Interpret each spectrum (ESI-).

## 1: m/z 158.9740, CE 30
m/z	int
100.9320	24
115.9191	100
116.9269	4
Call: Likely inorganic or metal-containing ion. RT = 465 s

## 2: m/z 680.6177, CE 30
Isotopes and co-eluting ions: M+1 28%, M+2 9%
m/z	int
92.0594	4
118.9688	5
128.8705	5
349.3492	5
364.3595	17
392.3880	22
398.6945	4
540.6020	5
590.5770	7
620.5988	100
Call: Composition C42H82NO5-; not identified further. A better scan would help confirm this. RT = 466 s

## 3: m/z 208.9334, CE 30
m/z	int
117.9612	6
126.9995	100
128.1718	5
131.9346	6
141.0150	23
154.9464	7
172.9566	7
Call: Likely magnesium adduct ion: MgC3H2O7Cl-. The spectrum may be mixed. RT = 466 s

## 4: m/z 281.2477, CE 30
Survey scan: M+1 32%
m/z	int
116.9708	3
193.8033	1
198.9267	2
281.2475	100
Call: Composition C18H33O2-; not identified further. RT = 467 s

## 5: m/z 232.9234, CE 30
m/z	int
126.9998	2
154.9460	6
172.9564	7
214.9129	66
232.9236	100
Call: Likely inorganic or metal-containing ion. RT = 467 s

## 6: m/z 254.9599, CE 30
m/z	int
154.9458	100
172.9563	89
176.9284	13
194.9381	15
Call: Likely inorganic or metal-containing ion. The spectrum may be mixed. RT = 469 s

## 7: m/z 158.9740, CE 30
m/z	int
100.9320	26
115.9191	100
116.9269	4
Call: Likely inorganic or metal-containing ion. RT = 469 s

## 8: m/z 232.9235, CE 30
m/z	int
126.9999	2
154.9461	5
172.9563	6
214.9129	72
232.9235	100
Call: Likely inorganic or metal-containing ion. RT = 469 s

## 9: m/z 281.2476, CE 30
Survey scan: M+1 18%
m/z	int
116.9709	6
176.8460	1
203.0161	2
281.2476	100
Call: Composition C18H33O2-; not identified further. RT = 470 s

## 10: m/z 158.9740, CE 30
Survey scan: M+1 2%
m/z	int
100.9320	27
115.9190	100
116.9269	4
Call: Likely inorganic or metal-containing ion. RT = 472 s

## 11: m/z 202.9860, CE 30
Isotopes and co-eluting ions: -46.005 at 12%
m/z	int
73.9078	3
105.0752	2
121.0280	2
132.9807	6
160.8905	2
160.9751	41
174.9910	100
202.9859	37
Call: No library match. Candidate ion formulas, none certain: C6H4ClN2O4- 0.41. Precursor loses CO to 174.9910, C2H2O to 160.9751. RT = 472 s

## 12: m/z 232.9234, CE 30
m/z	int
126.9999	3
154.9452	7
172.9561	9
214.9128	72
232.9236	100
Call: Likely inorganic or metal-containing ion. RT = 472 s

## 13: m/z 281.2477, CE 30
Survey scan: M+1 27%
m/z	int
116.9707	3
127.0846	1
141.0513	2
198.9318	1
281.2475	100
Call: Likely formula C18H34O2 ([M-H]-, ion C18H33O2-). RT = 472 s

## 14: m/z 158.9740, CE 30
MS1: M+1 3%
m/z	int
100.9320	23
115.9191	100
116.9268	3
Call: Likely inorganic or metal-containing ion. RT = 474 s

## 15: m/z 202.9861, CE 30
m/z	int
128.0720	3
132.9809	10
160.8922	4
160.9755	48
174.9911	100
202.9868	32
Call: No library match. Candidate ion formulas, none certain: C6H4ClN2O4- 0.30. Precursor loses CO to 174.9911, C2H2O to 160.9755. RT = 474 s

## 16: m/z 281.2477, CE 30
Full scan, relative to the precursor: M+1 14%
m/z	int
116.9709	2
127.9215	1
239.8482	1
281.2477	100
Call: Composition C18H33O2-; not identified further. RT = 475 s

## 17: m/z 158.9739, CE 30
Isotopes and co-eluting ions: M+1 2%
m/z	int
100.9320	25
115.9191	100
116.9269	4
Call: Likely inorganic or metal-containing ion. RT = 476 s

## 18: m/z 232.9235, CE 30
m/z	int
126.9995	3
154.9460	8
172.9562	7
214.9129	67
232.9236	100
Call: Likely inorganic or metal-containing ion. RT = 477 s

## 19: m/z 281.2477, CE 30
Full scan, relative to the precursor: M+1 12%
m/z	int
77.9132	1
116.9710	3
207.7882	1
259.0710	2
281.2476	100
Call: Composition C18H33O2-; not identified further. RT = 478 s

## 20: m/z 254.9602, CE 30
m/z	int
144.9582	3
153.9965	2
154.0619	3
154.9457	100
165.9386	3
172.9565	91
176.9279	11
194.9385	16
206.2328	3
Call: Likely inorganic or metal-containing ion. The spectrum may be mixed. RT = 479 s

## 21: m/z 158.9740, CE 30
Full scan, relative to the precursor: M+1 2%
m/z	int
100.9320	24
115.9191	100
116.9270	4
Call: Likely inorganic or metal-containing ion. RT = 479 s

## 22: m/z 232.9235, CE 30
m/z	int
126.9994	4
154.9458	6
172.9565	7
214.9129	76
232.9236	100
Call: Likely inorganic or metal-containing ion. RT = 479 s

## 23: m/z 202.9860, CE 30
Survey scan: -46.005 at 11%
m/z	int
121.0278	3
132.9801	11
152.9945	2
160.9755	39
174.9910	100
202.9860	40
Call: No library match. Candidate ion formulas, none certain: C6H4ClN2O4- 0.31. Precursor loses CO to 174.9910, C2H2O to 160.9755. RT = 479 s

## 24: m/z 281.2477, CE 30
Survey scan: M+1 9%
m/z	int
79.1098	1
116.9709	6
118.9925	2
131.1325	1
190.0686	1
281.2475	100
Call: Composition C18H33O2-; not identified further. RT = 481 s

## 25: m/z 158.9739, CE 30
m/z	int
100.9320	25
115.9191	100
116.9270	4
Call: Likely inorganic or metal-containing ion. RT = 481 s

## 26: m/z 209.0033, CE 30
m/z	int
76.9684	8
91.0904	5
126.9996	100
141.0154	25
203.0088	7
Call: Likely salt cluster ion: C5H7O6Na2-. A better scan would help confirm this. The spectrum may be mixed. RT = 481 s

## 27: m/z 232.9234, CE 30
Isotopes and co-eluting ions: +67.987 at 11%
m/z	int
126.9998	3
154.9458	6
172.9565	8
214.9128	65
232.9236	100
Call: Likely inorganic or metal-containing ion. RT = 481 s

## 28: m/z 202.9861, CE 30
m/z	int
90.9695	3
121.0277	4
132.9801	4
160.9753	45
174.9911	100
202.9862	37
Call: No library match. Candidate ion formulas, none certain: C6H4ClN2O4- 0.08. Precursor loses CO to 174.9911, C2H2O to 160.9753. RT = 482 s

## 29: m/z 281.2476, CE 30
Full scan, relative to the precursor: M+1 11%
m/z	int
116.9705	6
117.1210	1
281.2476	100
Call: Composition C18H33O2-; not identified further. A better scan would help confirm this. RT = 483 s

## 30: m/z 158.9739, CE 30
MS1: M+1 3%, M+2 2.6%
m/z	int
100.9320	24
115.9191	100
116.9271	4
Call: Likely inorganic or metal-containing ion. RT = 483 s

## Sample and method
Sample origin: Homo sapiens
Acquired on: Thermo Q Exactive Plus Orbitrap
Study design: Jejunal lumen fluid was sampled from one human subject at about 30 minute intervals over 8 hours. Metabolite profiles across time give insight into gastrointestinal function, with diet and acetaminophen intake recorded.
Method: CSH, negative mode
Material: jejunum lumen supernatant
Time: time point 17
Sample: factor: Time point 17
Title: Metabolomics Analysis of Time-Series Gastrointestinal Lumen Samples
